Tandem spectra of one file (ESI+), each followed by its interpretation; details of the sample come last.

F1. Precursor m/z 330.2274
[109.102, 999] C8H13+,[95.086, 897] C7H11+,[81.071, 732] C6H9+,[98.985, 287],[83.086, 248] C6H11+,[123.117, 245] C9H15+,[165.164, 233] C12H21+,[71.087, 221] C5H11+,[69.071, 209] C5H9+,[97.102, 192] C7H13+,
[101.060, 165] C5H9O2+,[311.055, 159],[189.112, 153] C9H17O4+,[67.055, 121] C5H7+
What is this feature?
Ion C17H32NO5+, likely [M+NH4]+ of C17H28O5; structure open. RT 13.9 min.

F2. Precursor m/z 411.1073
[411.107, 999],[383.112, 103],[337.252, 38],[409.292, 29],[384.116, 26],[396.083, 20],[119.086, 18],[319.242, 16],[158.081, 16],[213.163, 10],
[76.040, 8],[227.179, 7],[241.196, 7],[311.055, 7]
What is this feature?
Ion formula probably C22H19O8+. This ion alone may not settle the call. RT 13.9 min.

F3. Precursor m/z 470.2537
[392.222, 999] C25H30NO3+ (C2H6O3 lost),[211.112, 756] C15H15O+,[183.081, 670] C13H11O+,[336.160, 664] C21H22NO3+,[410.233, 660] C25H32NO4+ (C2H4O2 lost),[239.107, 632] C16H15O2+,[318.149, 354] C18H22O5+•,[346.144, 346],[364.154, 323],[241.123, 299] C16H17O2+,
[393.225, 293],[438.226, 264],[213.128, 244] C15H17O+,[100.113, 231] C6H14N+
Best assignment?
Ion C27H36NO6+, likely [M+H]+ of C27H35NO6; structure open. RT 13.9 min.

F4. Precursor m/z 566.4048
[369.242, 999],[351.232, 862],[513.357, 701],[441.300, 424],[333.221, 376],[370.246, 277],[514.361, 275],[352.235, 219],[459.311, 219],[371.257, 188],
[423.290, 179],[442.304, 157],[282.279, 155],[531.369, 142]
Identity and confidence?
Ion formula probably C32H56NO7+. This ion alone may not settle the call. Some main peaks are unassigned, so the spectrum may be mixed. RT 13.9 min.

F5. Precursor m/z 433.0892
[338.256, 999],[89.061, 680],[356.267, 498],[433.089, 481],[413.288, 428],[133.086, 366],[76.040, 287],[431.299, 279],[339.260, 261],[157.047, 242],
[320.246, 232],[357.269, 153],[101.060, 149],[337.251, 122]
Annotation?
Ion formula probably C22H18NaO8+. Some main peaks are unassigned, so the spectrum may be mixed. RT 14.0 min.

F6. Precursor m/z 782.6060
[71.087, 999] C5H11+,[85.102, 710] C6H13+,[57.071, 689] C4H9+,[57.035, 352] C3H5O+,[389.305, 144] C25H41O3+,[81.071, 136] C6H9+,[95.086, 108] C7H11+,[487.339, 90],[67.055, 88] C5H7+,[69.071, 87] C5H9+,
[358.311, 85] C24H40NO+,[99.118, 83] C7H15+,[641.586, 79],[390.308, 74]
Best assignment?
Ion formula probably C45H85NO7P+. RT 14.0 min.

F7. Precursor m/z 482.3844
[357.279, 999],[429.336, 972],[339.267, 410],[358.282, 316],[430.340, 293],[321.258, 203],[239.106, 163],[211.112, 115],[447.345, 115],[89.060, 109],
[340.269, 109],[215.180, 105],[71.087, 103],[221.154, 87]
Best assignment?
Ion formula C28H52NO5+; adduct and structure open. Some main peaks are unassigned, so the spectrum may be mixed. RT 14.0 min.

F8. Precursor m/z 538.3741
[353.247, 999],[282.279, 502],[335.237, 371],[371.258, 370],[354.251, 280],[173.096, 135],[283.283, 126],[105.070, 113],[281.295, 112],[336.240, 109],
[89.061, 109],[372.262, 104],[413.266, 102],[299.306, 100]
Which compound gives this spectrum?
Ion C30H52NO7+, likely [M+NH4]+ of C30H48O7; structure open. Some main peaks are unassigned, so the spectrum may be mixed. RT 14.0 min.

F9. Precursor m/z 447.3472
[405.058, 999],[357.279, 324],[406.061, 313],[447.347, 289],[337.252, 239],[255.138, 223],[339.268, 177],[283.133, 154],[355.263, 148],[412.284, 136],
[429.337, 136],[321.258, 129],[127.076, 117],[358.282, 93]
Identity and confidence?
Ion formula probably C28H47O4+. Some main peaks are unassigned, so the spectrum may be mixed. RT 14.0 min.

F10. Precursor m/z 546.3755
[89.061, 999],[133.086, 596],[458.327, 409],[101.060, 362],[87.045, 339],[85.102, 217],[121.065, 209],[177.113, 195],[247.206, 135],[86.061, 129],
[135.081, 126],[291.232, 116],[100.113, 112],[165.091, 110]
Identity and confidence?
Ranked ion formulas (unconfirmed): C27H52N3O8+ (score 0.10, explains 90%). By mass alone: 133.086 C6H13O3+, 121.065 C8H9O+, 101.060 C5H9O2+, 100.113 C6H14N+, 89.061 C4H9O2+, 87.045 C4H7O2+, 86.061 C4H8NO+, 85.102 C6H13+. Possible markers: 133.086 (polyethylene glycol unit), 89.061 (polyethylene glycol unit). RT 14.0 min.

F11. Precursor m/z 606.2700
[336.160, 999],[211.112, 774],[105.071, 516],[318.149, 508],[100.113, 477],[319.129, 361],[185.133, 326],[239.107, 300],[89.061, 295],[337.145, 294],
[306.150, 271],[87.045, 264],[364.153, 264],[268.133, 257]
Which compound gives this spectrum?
By mass alone: 105.071 C8H9+, 100.113 C6H14N+, 89.061 C4H9O2+, 87.045 C4H7O2+. Possible markers: 89.061 (polyethylene glycol unit). RT 14.0 min.

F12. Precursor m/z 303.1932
[101.060, 999] C5H9O2+,[303.193, 799] C17H28NaO3+ (precursor),[261.124, 150],[71.087, 98] C5H11+,[120.081, 94],[105.071, 66] C8H9+,[113.060, 60] C6H9O2+,[115.040, 41] C5H7O3+,[95.086, 41] C7H11+,[171.138, 39],
[83.050, 39],[69.071, 36],[262.127, 24],[86.061, 23]
What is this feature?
Ion C17H28NaO3+, likely [M+Na]+ of C17H28O3; structure open. This ion alone may not settle the call. RT 14.0 min.

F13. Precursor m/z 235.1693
[235.169, 999] C15H23O2+ (precursor),[73.029, 141] C3H5O2+,[179.107, 131] C11H15O2+ (C4H8 lost),[57.071, 121] C4H9+,[188.092, 91],[181.123, 65] C11H17O2+ (C4H6 lost),[219.065, 59],[145.050, 51],[121.102, 49] C9H13+,[105.071, 44] C8H9+,
[175.112, 42] C12H15O+ (C3H8O lost),[83.087, 41] C6H11+,[81.071, 34] C6H9+,[193.050, 32]
Which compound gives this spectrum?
Ion C15H23O2+, likely [M+H]+ of C15H22O2; structure open. RT 14.0 min.
Chance of each structure for C15H22O2 [M+H]+: 3,5-Ditert-butyl-4-hydroxybenzaldehyde, CC(C)(C)c1cc(C=O)cc(C(C)(C)C)c1O (27%); not listed (73%)

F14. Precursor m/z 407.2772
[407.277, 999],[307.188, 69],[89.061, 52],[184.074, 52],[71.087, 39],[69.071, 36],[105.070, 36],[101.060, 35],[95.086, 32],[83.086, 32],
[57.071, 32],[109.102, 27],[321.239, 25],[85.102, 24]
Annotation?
By mass alone: 109.102 C8H13+, 105.070 C8H9+, 101.060 C5H9O2+, 95.086 C7H11+, 89.061 C4H9O2+, 85.102 C6H13+, 83.086 C6H11+, 69.071 C5H9+, 57.071 C4H9+. Possible markers: 89.061 (polyethylene glycol unit). RT 14.0 min.

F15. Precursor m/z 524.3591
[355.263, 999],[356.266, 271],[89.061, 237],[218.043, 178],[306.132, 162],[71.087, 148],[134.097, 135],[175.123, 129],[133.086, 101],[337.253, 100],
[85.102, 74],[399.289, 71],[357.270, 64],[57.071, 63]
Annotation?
Ion formula probably C29H50NO7+. Some main peaks are unassigned, so the spectrum may be mixed. RT 14.0 min.

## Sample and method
Source: Fusarium fujikuroi
Acquired on: Q Exactive
Sample: treatment: conditioned medium of R. solanacearum ΔrmyA mutant (no ralsolamycin); material: culture extract; medium: low-nitrogen ICI medium (6 mM NH4NO3)
Data set: Fusarium
